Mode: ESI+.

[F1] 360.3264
strong (>30%): 360.3268 [C24H42NO+ precursor] 94.0649 [C6H8N+]
medium (5-30%): 57.0696 [C4H9+] 140.0710
weak (<5%): 209.1311 69.0680 67.0539 [C5H7+] 346.1686 79.0552 157.1018 [C12H13+] 252.1970 81.0701 [C6H9+] 149.1300 173.1306 292.3006 [C20H38N+ loss of C4H4O] 109.1018 51.0224 331.2253 113.0940
Assignment: Ion C24H42NO+, likely [M+H]+ of C24H41NO; structure open. RT 560 s.
Chance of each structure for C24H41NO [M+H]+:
N-phenyloctadecanamide, CCCCCCCCCCCCCCCCCC(=O)Nc1ccccc1, p=29%
N-(4-ethylphenyl)hexadecanamide, CCCCCCCCCCCCCCCC(=O)Nc1ccc(CC)cc1, p=15%
none of these, p=56%

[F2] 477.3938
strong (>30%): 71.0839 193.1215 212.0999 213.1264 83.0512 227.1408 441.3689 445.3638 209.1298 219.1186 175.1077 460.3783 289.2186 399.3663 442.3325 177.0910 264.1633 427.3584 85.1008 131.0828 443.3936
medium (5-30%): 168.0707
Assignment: Ion formula probably C30H53O4+. Some main peaks are unassigned, so the spectrum may be mixed. RT 619 s.

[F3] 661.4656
strong (>30%): 349.1980 [C18H30NaO5+] 661.4664 [C37H66NaO8+ precursor] 495.2632
medium (5-30%): 405.2231 [C21H34NaO6+] 350.2007 57.0697 [C4H9+] 496.2701 167.0857 [C13H11+] 383.1362 511.2842 406.2281 273.2238 152.1501 89.0600 352.2154 407.2258 439.2027 85.1014 [C6H13+] 327.2327 [C22H31O2+] 350.2278 95.0854 [C7H11+] 251.0429
Assignment: Ion formula probably C37H66NaO8+. Likely class: Fatty Acyls. RT 592 s.

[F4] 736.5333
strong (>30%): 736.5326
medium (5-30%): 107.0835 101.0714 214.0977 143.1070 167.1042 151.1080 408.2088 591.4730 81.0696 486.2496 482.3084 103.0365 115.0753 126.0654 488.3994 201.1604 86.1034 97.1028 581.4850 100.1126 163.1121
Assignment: Fragments with one fitting formula: 163.1121 C11H15O+, 143.1070 C8H15O2+, 126.0654 C5H8N3O+, 101.0714 C4H9N2O+, 100.1126 C6H14N+, 81.0696 C6H9+. No confident formula. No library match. RT 562 s.

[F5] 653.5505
strong (>30%): 67.0539 [C5H7+] 57.0695 [C4H9+] 105.0689 [C8H9+] 79.0535 [C6H7+] 81.0697 [C6H9+] 69.0703 [C5H9+] 93.0696 [C7H9+] 71.0840 91.0540 [C7H7+] 77.0373 55.0541 [C4H7+] 131.0861 [C10H11+]
medium (5-30%): 117.0683 92.0565 97.0644 [C6H9O+] 181.0306 129.0701 [C10H9+] 146.1074 118.0738 95.0861 [C7H11+] 106.0707 145.1010 [C11H13+]
Assignment: Ion C43H73O4+, likely [M+H-H2O]+ of C43H74O5; structure open. Likely class: Glycerolipids. This scan alone may not settle the call. RT 865 s.

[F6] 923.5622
strong (>30%): 923.5629 [C48H85NaO13P+ precursor]
medium (5-30%): 665.5500 283.0167 664.5311 663.5311 355.3200 [C22H43O3+] 663.5562
weak (<5%): 284.0190 907.5891 875.4319 85.0999 428.3610 856.4622 640.5397 360.2446 [C26H32O+•] 483.4048 [C29H55O5+] 176.0771 582.2223 [C26H40NaO11P+•] 596.3621 908.5211 857.6614 641.5404
Assignment: Probably PI 39:4, C48H85O13P, as [M+Na]+. RT 867 s.

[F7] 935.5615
strong (>30%): 283.0187 [C6H13NaO9P+]
medium (5-30%): 675.5319 284.0236 676.5377 653.5489 57.0703 [C4H9+] 935.5651 [C49H85NaO13P+ precursor] 369.3355 [C23H45O3+]
weak (<5%): 694.5396 71.0862 [C5H11+] 265.0067 184.0742 285.0250 85.1002 370.3430 137.1305 754.5038
Assignment: Ion C49H85NaO13P+, likely [M+Na]+ of C49H85O13P; structure open. Likely class: Glycerophospholipids. RT 866 s.

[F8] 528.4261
strong (>30%): 195.1014 [C11H15O3+] 169.0861 [C9H13O3+] 227.1271 [C12H19O4+]
medium (5-30%): 95.0468 107.0842 228.1278 185.1161 [C10H17O3+] 241.1973 93.0695 [C7H9+] 133.0993 163.1473 [C12H19+] 258.2215 [C18H28N+] 196.1037 209.1148 170.0869 382.3461 [C27H44N+] 111.0784 512.4377 269.1514 69.0680 414.2966 153.0894
Assignment: Ion formula probably C30H58NO6+. RT 568 s.

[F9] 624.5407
strong (>30%): 89.0597 57.0695 [C4H9+] 71.0851 [C5H11+] 133.0845 85.1004 [C6H13+]
medium (5-30%): 95.0848 [C7H11+] 69.0698 [C5H9+] 55.0539 [C4H7+] 149.1293 90.0624 331.1306 311.2923 121.0998 72.0875 81.0679 119.0847 [C9H11+] 83.0844 117.0905 [C6H13O2+] 87.0424 441.3828 161.1297 312.2993
Assignment: Ion C34H74NO8+, likely [M+NH4]+ of C34H70O8; structure open. RT 593 s.
Chance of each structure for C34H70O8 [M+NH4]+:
CCCCCCCCCCCCCCCCCCCCOCCOCCOCCOCCOCCOCCOCCO (in silico), p=15%
CC(C)CCCC(C)CCCC(C)CCCC(C)CCOCCOCCOCCOCCOCCOCCOCCO, p=9%
none of these, p=76%

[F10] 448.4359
strong (>30%): 89.0593 57.0701 [C4H9+] 151.0971 [C6H15O4+]
medium (5-30%): 147.1140 152.0991 85.1009 [C6H13+] 125.1318 [C9H17+] 71.0860 [C5H11+] 141.1646 [C10H21+] 58.0733
weak (<5%): 432.3362 95.0858 151.9221 291.2503
Assignment: Ion C26H58NO4+, likely [M+NH4]+ of C26H54O4; structure open. Likely class: Organooxygen compounds. RT 622 s.
Chance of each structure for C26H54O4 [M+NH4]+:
2-[2-(2-icosoxyethoxy)ethoxy]ethanol, CCCCCCCCCCCCCCCCCCCCOCCOCCOCCO, p=49%
1-[2-[2-(2-decoxyethoxy)ethoxy]ethoxy]decane, CCCCCCCCCCOCCOCCOCCOCCCCCCCCCC, p=7%
CC(C)CCCC(C)CCOCCOCCOCCOCCC(C)CCCC(C)C, p=5%
CC(C)CCCC(C)CCCC(C)CCCC(C)CCOCCOCCOCCO, p=5%
none of these, p=34%

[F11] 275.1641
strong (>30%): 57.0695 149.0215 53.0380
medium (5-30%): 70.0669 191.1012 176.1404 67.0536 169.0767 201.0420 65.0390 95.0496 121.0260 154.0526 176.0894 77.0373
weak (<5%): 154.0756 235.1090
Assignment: Fragments with one fitting formula: 95.0496 C6H7O+, 67.0536 C5H7+, 65.0390 C5H5+, 57.0695 C4H9+, 53.0380 C4H5+. No confident formula. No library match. RT 577 s.

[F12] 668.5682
strong (>30%): 668.5676 [C36H78NO9+ precursor] 89.0597
medium (5-30%): 119.0854 [C9H11+] 85.1004 [C6H13+] 71.0857 [C5H11+] 412.3406 371.2256 [C16H35O9+] 511.3871 133.0871 146.0797 57.0706 [C4H9+] 141.1634 [C10H21+] 384.3138 385.3022 69.0314 434.2194 139.1485 [C10H19+] 177.1105 164.0909 [C6H14NO4+] 280.2623 [C18H34NO+] 59.0487 [C3H7O+] 61.0304
Assignment: Ion C36H78NO9+, likely [M+NH4]+ of C36H74O9; structure open. Likely class: Organooxygen compounds. RT 587 s.
Chance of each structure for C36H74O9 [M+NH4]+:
CCCCCCCCCCOCCOCCOCCOCCOCCOCCOCCOCCOCCCCCCCCCC, p=34%
CCCCCCCCCCCCOCCOCCOCCOCCOCCOCCOCCOCCOCCCCCCCC, p=22%
CCCCCCCCCCCCCCCCOCCOCCOCCOCCOCCOCCOCCOCCOCCCC, p=5%
CCCCCCCCCCCCCOCCOCCOCCOCCOCCOCCOCCOCCOCCCCCCC, p=4%
CCCCCCCCCCCCCCCOCCOCCOCCOCCOCCOCCOCCOCCOCCCCC, p=4%
none of these, p=31%

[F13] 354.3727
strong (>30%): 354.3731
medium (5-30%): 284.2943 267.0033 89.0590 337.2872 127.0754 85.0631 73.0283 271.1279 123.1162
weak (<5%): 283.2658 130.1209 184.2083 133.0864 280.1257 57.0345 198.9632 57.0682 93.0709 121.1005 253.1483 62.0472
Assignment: Ion formula probably C23H48NO+. RT 564 s.

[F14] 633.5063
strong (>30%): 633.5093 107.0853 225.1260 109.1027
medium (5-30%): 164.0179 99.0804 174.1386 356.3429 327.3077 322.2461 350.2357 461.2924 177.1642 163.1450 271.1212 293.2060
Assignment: Fragments with one fitting formula: 107.0853 C8H11+, 99.0804 C6H11O+. No confident formula. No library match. RT 682 s.

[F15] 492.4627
strong (>30%): 195.1222 [C8H19O5+] 89.0595 133.0854
medium (5-30%): 71.0846 [C5H11+] 335.2771 [C18H39O5+] 90.0629 85.1008 [C6H13+] 196.1261 177.1115 336.2789
weak (<5%): 108.0741 139.0744 99.1169 134.0895 57.0693
Assignment: Ion formula probably C28H62NO5+. Likely class: Organooxygen compounds. RT 612 s.
Chance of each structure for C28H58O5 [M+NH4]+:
1-[2-[2-[2-(2-decoxyethoxy)ethoxy]ethoxy]ethoxy]decane, CCCCCCCCCCOCCOCCOCCOCCOCCCCCCCCCC, p=27%
none of these, p=73%

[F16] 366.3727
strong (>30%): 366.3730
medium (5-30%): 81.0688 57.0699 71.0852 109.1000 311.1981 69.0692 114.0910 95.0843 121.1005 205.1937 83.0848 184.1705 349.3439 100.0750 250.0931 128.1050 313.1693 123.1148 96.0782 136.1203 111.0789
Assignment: Composition C24H48NO+; not identified further. RT 588 s.

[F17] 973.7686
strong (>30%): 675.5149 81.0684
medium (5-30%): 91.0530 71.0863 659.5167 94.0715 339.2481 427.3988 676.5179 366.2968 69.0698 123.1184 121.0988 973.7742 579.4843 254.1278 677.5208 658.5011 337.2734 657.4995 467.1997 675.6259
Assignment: Fragments with one fitting formula: 71.0863 C5H11+, 69.0698 C5H9+. No confident formula. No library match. RT 694 s.

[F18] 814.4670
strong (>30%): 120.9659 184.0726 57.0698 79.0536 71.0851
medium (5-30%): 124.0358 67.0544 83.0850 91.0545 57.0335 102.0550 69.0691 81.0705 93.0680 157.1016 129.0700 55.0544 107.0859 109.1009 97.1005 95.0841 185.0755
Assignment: Fragments with one fitting formula: 157.1016 C12H13+, 129.0700 C10H9+, 109.1009 C8H13+, 107.0859 C8H11+, 102.0550 C4H8NO2+, 97.1005 C7H13+, 91.0545 C7H7+, 83.0850 C6H11+, 81.0705 C6H9+, 79.0536 C6H7+, 71.0851 C5H11+, 69.0691 C5H9+, 67.0544 C5H7+, 57.0698 C4H9+, 57.0335 C3H5O+, 55.0544 C4H7+. No confident formula. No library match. RT 876 s.

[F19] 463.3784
strong (>30%): 55.0548 [C4H7+] 69.0700 [C5H9+] 105.0693 [C8H9+] 57.0703 [C4H9+] 81.0688
medium (5-30%): 95.0861 [C7H11+] 109.1004 [C8H13+] 83.0859 [C6H11+] 137.0602 [C8H9O2+] 67.0550 [C5H7+] 99.0431 [C5H7O2+] 117.0699 [C9H9+] 79.0530 190.0954 149.1303 133.0995 94.0733 163.1122 [C11H15O+] 151.0748 [C9H11O2+] 107.0834 156.0920 109.0636
Assignment: Ion formula probably C29H51O4+. RT 596 s.

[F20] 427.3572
strong (>30%): 165.0905 [C10H13O2+]
medium (5-30%): 83.0853 [C6H11+] 69.0695 [C5H9+] 166.0948 205.1221 [C13H17O2+] 57.0695 [C4H9+] 164.0837 329.2689 231.1366 [C15H19O2+] 149.0968 [C10H13O+] 328.2585 177.0910 [C11H13O2+] 191.1067 [C12H15O2+]
weak (<5%): 203.1059 [C13H15O2+] 111.1153 219.1385 [C14H19O2+] 135.1162 [C10H15+] 71.0854 201.1256 357.2756 81.0713 230.1605
Assignment: Ion C29H47O2+, likely [M+H]+ of C29H46O2; structure open. RT 572 s.
Chance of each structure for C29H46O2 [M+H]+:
CC(C)=CCCC(C)=CCCC(C)CCCC1(C)CCc2c(C)c(O)c(C)c(C)c2O1, p=48%
C=CC(C(C)CCC=C(C)CCCC(C)C)C1(C)CCc2c(C)c(O)c(C)c(C)c2O1, p=5%
none of these, p=47%

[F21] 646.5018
strong (>30%): 57.0705 [C4H9+] 110.1049 119.0846 [C9H11+] 211.1327 [C12H19O3+] 646.4984 [C37H69NNaO6+ precursor] 100.0219 123.1156 131.0847 [C10H11+] 95.0478 238.1394 111.0812 [C7H11O+] 191.1417 67.0551 [C5H7+] 145.1003 [C11H13+] 290.1687 110.0675 79.0546 [C6H7+] 91.0539 [C7H7+] 382.3452 [C25H45NNa+] 161.0971 111.0418 [C4H8NaO2+] 107.0859 [C8H11+]
Assignment: Ion formula probably C37H69NNaO6+. Another ion of the same compound would help confirm this. RT 574 s.

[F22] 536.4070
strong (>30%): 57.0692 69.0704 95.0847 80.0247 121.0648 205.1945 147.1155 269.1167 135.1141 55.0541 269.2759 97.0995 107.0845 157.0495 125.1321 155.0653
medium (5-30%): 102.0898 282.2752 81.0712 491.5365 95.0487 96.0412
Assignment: Fragments with one fitting formula: 125.1321 C9H17+, 121.0648 C8H9O+, 107.0845 C8H11+, 95.0847 C7H11+, 69.0704 C5H9+, 57.0692 C4H9+, 55.0541 C4H7+. No confident formula. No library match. RT 583 s.

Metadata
Source: Tunicata
Acquired on: 6545 Q-TOF LC/MS
Preparation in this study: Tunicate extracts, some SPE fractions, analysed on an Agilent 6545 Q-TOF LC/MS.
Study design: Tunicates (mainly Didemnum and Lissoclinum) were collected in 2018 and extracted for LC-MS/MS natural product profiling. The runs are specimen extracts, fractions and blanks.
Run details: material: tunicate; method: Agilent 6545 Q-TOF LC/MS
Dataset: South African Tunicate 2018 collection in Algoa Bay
